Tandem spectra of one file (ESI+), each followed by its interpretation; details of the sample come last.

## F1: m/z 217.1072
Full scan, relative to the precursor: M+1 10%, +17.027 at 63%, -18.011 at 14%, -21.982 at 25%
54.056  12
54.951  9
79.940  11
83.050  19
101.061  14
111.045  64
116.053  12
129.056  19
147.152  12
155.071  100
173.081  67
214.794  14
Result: [M+H]+ of C10H16O5; a weak lead is Lactone G (AA-DEG), O=C1CCCCC(=O)OCCOCCO1 or something close to it. (p = 0.60). Elutes at 292 s. Energy setting: 35.
Ranked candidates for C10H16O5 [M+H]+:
Lactone G (AA-DEG), O=C1CCCCC(=O)OCCOCCO1 (0.30)
something else (0.70)
Peaks:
173.081 C8H13O4+
155.071 C8H11O3+
129.056 C6H9O3+
111.045 C6H7O2+
101.061 C5H9O2+
83.050 C5H7O+

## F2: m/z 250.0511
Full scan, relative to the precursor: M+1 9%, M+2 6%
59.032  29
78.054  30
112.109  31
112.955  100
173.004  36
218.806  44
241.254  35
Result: Ion formula probably C7H17KNO4S+. This ion alone may not settle the call. Much of the strong signal is not assigned to this ion. Elutes at 294 s. Energy setting: 35.

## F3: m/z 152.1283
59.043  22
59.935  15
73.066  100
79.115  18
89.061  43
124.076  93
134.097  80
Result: [M+NH4]+ of C6H14O3; a weak lead is 2-(2-Ethoxyethoxy)ethanol, CCOCCOCCO or something close to it. The spectrum may be mixed. Elutes at 294 s. Energy setting: 35.

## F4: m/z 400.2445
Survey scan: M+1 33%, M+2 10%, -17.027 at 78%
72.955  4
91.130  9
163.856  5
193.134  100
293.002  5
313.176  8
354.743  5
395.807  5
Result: Candidate ion formulas, none certain: C19H34N3O6+ (48% of fragment height). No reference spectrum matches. Elutes at 304 s. Energy setting: 35.

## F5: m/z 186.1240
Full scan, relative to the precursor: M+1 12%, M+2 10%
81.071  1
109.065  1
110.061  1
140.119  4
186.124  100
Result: C8H16N3O2+; most likely C8H15N3O2 as [M+H]+. No structure assigned. (p = 0.71). Elutes at 311 s. Energy setting: 35.
Ranked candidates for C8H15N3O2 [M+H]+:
1-(diaminomethylideneamino)cyclohexane-1-carboxylic acid, NC(N)=NC1(C(=O)O)CCCCC1 (0.12)
O=C(O)C1NNC2CCCCC2N1 (0.04)
something else (0.84)
Peaks:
186.124 precursor
140.119 C7H14N3+
110.061 C6H8NO+
109.065 C7H9O+
81.071 C6H9+

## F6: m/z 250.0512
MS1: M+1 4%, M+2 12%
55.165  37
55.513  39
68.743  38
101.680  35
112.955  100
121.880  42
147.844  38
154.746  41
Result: Ion formula probably C7H17KNO4S+. This ion alone may not settle the call. Much of the strong signal is not assigned to this ion. Elutes at 316 s. Energy setting: 35.

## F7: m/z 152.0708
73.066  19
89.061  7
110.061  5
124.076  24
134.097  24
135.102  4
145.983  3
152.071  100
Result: The ion is C8H10NO2+. The spectrum may be mixed. Elutes at 316 s. Energy setting: 35.

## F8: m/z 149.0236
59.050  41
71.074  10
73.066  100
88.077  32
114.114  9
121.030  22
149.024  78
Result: No confident formula. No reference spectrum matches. The spectrum may be mixed. Elutes at 323 s. Energy setting: 35.

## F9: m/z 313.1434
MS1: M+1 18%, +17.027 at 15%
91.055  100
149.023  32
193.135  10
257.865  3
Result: [M+H]+ of C19H20O4; probably Benzyl butyl phthalate, CCCCOC(=O)c1ccccc1C(=O)OCc1ccccc1 or a near isomer. Likely class: Benzene and substituted derivatives. (p = 0.86). Elutes at 325 s. Energy setting: 35.
Ranked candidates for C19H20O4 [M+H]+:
Benzyl butyl phthalate, CCCCOC(=O)c1ccccc1C(=O)OCc1ccccc1 (0.86)
something else (0.14)
Peaks:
149.023 C8H5O3+
91.055 C7H7+

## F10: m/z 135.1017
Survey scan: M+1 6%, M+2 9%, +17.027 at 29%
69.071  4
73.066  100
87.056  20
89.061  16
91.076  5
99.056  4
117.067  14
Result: [M+H]+ of C6H14O3; a weak lead is 2-(2-Ethoxyethoxy)ethanol, CCOCCOCCO or something close to it. Likely class: Organooxygen compounds. (p = 0.52). Elutes at 328 s. Energy setting: 35.
Ranked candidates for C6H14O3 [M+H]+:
2-(2-Ethoxyethoxy)ethanol, CCOCCOCCO (0.47)
something else (0.53)
Peaks:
91.076 C4H11O2+
89.061 C4H9O2+
73.066 C4H9O+
69.071 C5H9+

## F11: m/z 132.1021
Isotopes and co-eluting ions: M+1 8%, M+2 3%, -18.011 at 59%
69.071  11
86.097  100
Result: C6H14NO2+; most likely C6H13NO2 as [M+H]+. No structure assigned. Likely class: Carboxylic acids and derivatives. (p = 0.83). Elutes at 330 s. Energy setting: 35.
Ranked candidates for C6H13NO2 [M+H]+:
Leucine, CC(C)CC(N)C(=O)O (0.36)
Isoleucine, CCC(C)C(N)C(=O)O (0.10)
Norleucine, CCCCC(N)C(=O)O (0.07)
something else (0.47)
Peaks:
86.097 C5H12N+
69.071 C5H9+

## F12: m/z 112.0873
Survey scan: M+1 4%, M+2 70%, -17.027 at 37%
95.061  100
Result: Likely Histamine, NCCc1c[nH]cn1 (C5H9N3, [M+H]+). Likely class: Organonitrogen compounds. A better scan would help confirm this. (p = 0.90). Elutes at 330 s. Energy setting: 35.
Ranked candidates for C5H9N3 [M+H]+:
Histamine, NCCc1c[nH]cn1 (0.90)
something else (0.10)
Peaks:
95.061 C5H7N2+

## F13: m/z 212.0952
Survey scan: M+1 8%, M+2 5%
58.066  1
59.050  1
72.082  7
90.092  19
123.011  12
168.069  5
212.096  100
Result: The ion is C7H18NO4S+. Likely class: Organic sulfonic acids and derivatives. (p = 1.00). Elutes at 333 s. Energy setting: 35.
Ranked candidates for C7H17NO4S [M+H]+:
C[N+](C)(CCO)CCCS(=O)(=O)[O-] (0.30)
something else (0.70)
Peaks:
212.096 precursor
168.069 C5H14NO3S+
123.011 C3H7O3S+
90.092 C4H12NO+
72.082 C4H10N+
59.050 C3H7O+

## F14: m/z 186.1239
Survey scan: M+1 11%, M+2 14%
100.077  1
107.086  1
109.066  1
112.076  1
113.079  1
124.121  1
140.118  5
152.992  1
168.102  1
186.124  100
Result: Ion formula probably C8H16N3O2+. (p = 0.53). Elutes at 333 s. Energy setting: 35.
Peaks:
186.124 precursor
140.118 C7H14N3+
112.076 C6H10NO+
109.066 C7H9O+
100.077 C5H10NO+

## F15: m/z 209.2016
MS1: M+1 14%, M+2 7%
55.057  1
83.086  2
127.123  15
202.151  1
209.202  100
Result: C13H25N2+; most likely C13H24N2 as [M+H]+. No structure assigned. (p = 0.84). Elutes at 335 s. Energy setting: 35.
Peaks:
209.202 precursor
127.123 C7H15N2+
83.086 C6H11+

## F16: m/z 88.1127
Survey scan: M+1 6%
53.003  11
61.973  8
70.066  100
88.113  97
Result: Ion formula probably C5H14N+. Elutes at 340 s. Energy setting: 35.

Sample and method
Species: Mus musculus
Acquired on: Thermo Q Exactive Orbitrap
Study design: Primary NK cells from human blood and mouse spleen were profiled by metabolomics either freshly isolated or after 3 days of IL-2/IL-15 culture. The design compares naive and cytokine-activated NK cells.
Run details: treatment: IL-2 and IL-15 stimulation; material: primary NK cells from spleen
Title: Primary human and mouse NK cell metabolomics
Accession: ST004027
